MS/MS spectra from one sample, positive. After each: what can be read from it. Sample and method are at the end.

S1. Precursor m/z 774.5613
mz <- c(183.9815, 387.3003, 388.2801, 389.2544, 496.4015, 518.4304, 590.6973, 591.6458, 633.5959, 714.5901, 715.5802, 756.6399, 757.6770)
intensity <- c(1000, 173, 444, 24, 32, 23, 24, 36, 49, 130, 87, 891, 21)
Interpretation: Tentative composition C42H81NO9P+. A better scan would help confirm this. Much of the strong signal is not assigned to this ion. Retention 3019 s.

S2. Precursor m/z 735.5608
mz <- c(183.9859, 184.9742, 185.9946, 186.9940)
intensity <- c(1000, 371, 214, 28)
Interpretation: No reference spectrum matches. Tentative formulas, best first: C39H80N2O8P+ (95% of fragment height). Retention 3035 s.

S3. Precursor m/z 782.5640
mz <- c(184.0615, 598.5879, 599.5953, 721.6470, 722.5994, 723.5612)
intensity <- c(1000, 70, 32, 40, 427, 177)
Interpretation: Tentative composition C44H81NO8P+. A better scan would help confirm this. Retention 3042 s.

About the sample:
Organism or sample type: Mus musculus
Acquired on: LTQ Orbitrap Velos Pro
Study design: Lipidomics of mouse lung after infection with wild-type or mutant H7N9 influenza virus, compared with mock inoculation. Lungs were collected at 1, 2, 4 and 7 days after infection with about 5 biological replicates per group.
Sample metadata: material: lung; method: lipidomics LC-MS/MS positive mode, LTQ Orbitrap Velos Pro; time: 2 days
Title: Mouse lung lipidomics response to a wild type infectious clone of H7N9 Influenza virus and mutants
